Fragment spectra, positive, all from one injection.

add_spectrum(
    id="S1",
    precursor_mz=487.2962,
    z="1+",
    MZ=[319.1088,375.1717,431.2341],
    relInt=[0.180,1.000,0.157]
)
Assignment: Tentatively CC(C)(C)c1cc2c(c(C(C)(C)C)c1)OP(=O)(O)Oc1c(cc(C(C)(C)C)cc1C(C)(C)C)C2 (C29H43O4P, [M+H]+). Retention 6.1 min.
Peak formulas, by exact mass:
  319.1088 C17H20O4P+
  375.1717 C21H28O4P+
  431.2341 C25H36O4P+ (loss of C4H8)
Possible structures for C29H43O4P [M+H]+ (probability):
  0.54 CC(C)(C)c1cc2c(c(C(C)(C)C)c1)OP(=O)(O)Oc1c(cc(C(C)(C)C)cc1C(C)(C)C)C2
  0.04 CC(C)(C)c1ccc2c(C(C)(C)C)c1Cc1c(C(C)(C)C)ccc(c1C(C)(C)C)OP(=O)(O)O2
  0.04 COP1(=O)Oc2c(cc(C(C)(C)C)cc2C(C)(C)C)-c2cc(C(C)(C)C)cc(C(C)(C)C)c2O1
  0.04 CC(C)(C)c1cc2c(c(C(C)(C)C)c1)Cc1c(cc(C(C)(C)C)cc1C(C)(C)C)OP(=O)(O)O2
  0.34 none of these

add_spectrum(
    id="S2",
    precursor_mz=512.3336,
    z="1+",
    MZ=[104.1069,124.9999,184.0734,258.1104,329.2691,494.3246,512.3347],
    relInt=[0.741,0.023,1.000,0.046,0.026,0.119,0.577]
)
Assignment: Tentatively the lipid LPC 16:0;O (C24H50NO8P, [M+H]+). Retention 6.6 min.
Peak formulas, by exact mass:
  104.1069 C5H14NO+
  184.0734 C5H15NO4P+
  258.1104 C8H21NO6P+
  494.3246 C24H49NO7P+ (loss of H2O)
  512.3347 C24H51NO8P+ precursor

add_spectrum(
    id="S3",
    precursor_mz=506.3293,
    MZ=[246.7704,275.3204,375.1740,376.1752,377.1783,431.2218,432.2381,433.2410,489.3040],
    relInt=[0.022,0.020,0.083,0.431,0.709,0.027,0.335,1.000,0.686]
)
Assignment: Candidate ion formulas, none certain: C23H49NNaO9+ 0.10. Precursor loses NH3 to 489.3040. Retention 5.5 min.

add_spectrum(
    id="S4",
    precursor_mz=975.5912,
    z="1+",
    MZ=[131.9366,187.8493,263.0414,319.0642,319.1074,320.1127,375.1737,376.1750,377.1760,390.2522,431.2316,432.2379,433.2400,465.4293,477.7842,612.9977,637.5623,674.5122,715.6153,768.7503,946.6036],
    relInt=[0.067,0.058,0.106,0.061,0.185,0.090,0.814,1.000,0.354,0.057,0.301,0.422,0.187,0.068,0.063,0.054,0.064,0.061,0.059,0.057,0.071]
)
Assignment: Best ion formula, uncertain: C58H87O8P2+. The selected precursor is its M+2 isotope peak. Retention 6.0 min.

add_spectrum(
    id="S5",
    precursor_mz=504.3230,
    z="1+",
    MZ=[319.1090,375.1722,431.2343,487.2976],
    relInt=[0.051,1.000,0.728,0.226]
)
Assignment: Best ion formula, uncertain: C29H47NO4P+. Retention 5.3 min.
Peak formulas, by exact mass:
  319.1090 C17H20O4P+
  375.1722 C21H28O4P+
  431.2343 C25H36O4P+ (loss of C4H11N)
  487.2976 C29H44O4P+ (loss of NH3)
Possible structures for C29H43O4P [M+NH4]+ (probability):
  0.47 CC(C)(C)c1cc2c(c(C(C)(C)C)c1)OP(=O)(O)Oc1c(cc(C(C)(C)C)cc1C(C)(C)C)C2
  0.53 none of these

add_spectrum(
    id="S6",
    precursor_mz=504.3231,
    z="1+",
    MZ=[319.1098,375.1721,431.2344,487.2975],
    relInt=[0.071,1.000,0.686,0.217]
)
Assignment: Best ion formula, uncertain: C29H47NO4P+. Retention 6.4 min.
Peak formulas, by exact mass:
  319.1098 C17H20O4P+
  375.1721 C21H28O4P+
  431.2344 C25H36O4P+ (loss of C4H11N)
  487.2975 C29H44O4P+ (loss of NH3)
Possible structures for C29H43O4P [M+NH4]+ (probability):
  0.47 CC(C)(C)c1cc2c(c(C(C)(C)C)c1)OP(=O)(O)Oc1c(cc(C(C)(C)C)cc1C(C)(C)C)C2
  0.53 none of these

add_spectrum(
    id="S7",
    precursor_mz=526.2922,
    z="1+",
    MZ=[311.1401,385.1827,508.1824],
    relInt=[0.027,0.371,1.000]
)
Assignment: Best ion formula, uncertain: C27H45NO7P+. A better scan would help confirm this. Much of the strong signal is not assigned to this ion. Retention 6.7 min.

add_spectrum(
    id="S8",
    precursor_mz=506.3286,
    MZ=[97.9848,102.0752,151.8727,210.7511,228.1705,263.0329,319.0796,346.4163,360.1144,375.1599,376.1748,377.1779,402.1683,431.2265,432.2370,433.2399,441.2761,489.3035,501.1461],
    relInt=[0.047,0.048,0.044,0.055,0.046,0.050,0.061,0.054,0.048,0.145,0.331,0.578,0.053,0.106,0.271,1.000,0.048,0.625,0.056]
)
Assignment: Candidate ion formulas, none certain: C29H48NO4S+ 0.44. Precursor loses NH3 to 489.3035. Retention 6.0 min.

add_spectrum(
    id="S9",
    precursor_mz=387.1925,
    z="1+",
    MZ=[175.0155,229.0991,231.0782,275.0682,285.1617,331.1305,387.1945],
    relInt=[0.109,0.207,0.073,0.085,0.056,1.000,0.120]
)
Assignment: Candidate ion formulas, none certain: C19H32O6P+ 0.45. Precursor loses C4H8 to 331.1305. Retention 5.1 min.

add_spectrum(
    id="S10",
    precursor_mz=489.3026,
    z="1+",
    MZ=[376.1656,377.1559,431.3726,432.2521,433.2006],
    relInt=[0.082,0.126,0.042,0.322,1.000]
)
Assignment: Best ion formula, uncertain: C29H44O4P+. The selected precursor is its M+2 isotope peak. Retention 5.9 min.

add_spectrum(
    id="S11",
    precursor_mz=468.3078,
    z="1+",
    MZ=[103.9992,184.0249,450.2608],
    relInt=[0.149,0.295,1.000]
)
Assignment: Best ion formula, uncertain: C22H47NO7P+. A better scan would help confirm this. Much of the strong signal is not assigned to this ion. Retention 6.3 min.

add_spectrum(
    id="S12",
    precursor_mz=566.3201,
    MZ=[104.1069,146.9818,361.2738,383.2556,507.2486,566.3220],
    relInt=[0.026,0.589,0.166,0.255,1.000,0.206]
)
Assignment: Probably LPC 20:4, C28H50NO7P, as [M+Na]+. Retention 6.6 min.
Peak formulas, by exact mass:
  146.9818 C2H5NaO4P+
  361.2738 C23H37O3+
  507.2486 C25H41NaO7P+ (loss of C3H9N)
  566.3220 C28H50NNaO7P+ precursor

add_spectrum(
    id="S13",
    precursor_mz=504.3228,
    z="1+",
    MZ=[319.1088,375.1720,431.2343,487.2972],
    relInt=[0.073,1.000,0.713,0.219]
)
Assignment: Best ion formula, uncertain: C29H47NO4P+. Retention 5.9 min.
Peak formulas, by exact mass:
  319.1088 C17H20O4P+
  375.1720 C21H28O4P+
  431.2343 C25H36O4P+ (loss of C4H11N)
  487.2972 C29H44O4P+ (loss of NH3)
Possible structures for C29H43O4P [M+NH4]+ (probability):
  0.47 CC(C)(C)c1cc2c(c(C(C)(C)C)c1)OP(=O)(O)Oc1c(cc(C(C)(C)C)cc1C(C)(C)C)C2
  0.53 none of these

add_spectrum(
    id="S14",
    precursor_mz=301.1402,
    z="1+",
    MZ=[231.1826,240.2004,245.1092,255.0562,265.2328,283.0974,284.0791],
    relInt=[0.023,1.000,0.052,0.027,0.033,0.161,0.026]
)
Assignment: Ion formula C16H22NaO4+; adduct and structure open. This ion alone may not settle the call. Retention 6.3 min.

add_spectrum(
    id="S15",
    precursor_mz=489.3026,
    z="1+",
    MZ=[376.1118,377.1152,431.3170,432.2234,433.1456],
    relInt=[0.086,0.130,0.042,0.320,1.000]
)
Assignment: Best ion formula, uncertain: C29H44O4P+. The selected precursor is its M+2 isotope peak. Retention 5.5 min.

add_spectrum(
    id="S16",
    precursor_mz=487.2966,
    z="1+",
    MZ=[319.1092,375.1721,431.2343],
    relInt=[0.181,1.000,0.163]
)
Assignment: Tentatively CC(C)(C)c1cc2c(c(C(C)(C)C)c1)OP(=O)(O)Oc1c(cc(C(C)(C)C)cc1C(C)(C)C)C2 (C29H43O4P, [M+H]+). Class: Organic phosphoric acids and derivatives. Retention 5.1 min.
Peak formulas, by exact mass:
  319.1092 C17H20O4P+
  375.1721 C21H28O4P+
  431.2343 C25H36O4P+ (loss of C4H8)
Possible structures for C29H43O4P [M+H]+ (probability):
  0.53 CC(C)(C)c1cc2c(c(C(C)(C)C)c1)OP(=O)(O)Oc1c(cc(C(C)(C)C)cc1C(C)(C)C)C2
  0.04 CC(C)(C)c1ccc2c(C(C)(C)C)c1Cc1c(C(C)(C)C)ccc(c1C(C)(C)C)OP(=O)(O)O2
  0.04 COP1(=O)Oc2c(cc(C(C)(C)C)cc2C(C)(C)C)-c2cc(C(C)(C)C)cc(C(C)(C)C)c2O1
  0.04 CC(C)(C)c1cc2c(c(C(C)(C)C)c1)Cc1c(cc(C(C)(C)C)cc1C(C)(C)C)OP(=O)(O)O2
  0.35 none of these

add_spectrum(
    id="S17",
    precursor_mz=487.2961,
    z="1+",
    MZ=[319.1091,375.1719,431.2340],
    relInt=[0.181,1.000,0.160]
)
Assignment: Tentatively CC(C)(C)c1cc2c(c(C(C)(C)C)c1)OP(=O)(O)Oc1c(cc(C(C)(C)C)cc1C(C)(C)C)C2 (C29H43O4P, [M+H]+). Retention 5.6 min.
Peak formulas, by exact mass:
  319.1091 C17H20O4P+
  375.1719 C21H28O4P+
  431.2340 C25H36O4P+ (loss of C4H8)
Possible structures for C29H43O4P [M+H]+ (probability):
  0.54 CC(C)(C)c1cc2c(c(C(C)(C)C)c1)OP(=O)(O)Oc1c(cc(C(C)(C)C)cc1C(C)(C)C)C2
  0.04 CC(C)(C)c1ccc2c(C(C)(C)C)c1Cc1c(C(C)(C)C)ccc(c1C(C)(C)C)OP(=O)(O)O2
  0.04 COP1(=O)Oc2c(cc(C(C)(C)C)cc2C(C)(C)C)-c2cc(C(C)(C)C)cc(C(C)(C)C)c2O1
  0.04 CC(C)(C)c1cc2c(c(C(C)(C)C)c1)Cc1c(cc(C(C)(C)C)cc1C(C)(C)C)OP(=O)(O)O2
  0.34 none of these

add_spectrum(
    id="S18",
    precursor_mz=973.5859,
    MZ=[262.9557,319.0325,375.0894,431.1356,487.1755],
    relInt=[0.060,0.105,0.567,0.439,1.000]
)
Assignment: Best ion formula, uncertain: C58H87O8P2+. A better scan would help confirm this. Retention 5.7 min.

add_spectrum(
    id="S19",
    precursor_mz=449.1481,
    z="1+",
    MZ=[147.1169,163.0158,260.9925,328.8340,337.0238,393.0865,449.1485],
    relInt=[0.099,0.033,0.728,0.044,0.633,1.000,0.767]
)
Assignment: Candidate ion formulas, none certain: C19H31O8P2+ 0.38; C24H27NaO5P+ 0.17. Precursor loses C4H8 to 393.0865. Fragments with one fitting formula: 147.1169 C11H15+. Retention 4.9 min.

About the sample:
Species: Homo sapiens
Mass spectrometer: LTQ Velos ETD
Sample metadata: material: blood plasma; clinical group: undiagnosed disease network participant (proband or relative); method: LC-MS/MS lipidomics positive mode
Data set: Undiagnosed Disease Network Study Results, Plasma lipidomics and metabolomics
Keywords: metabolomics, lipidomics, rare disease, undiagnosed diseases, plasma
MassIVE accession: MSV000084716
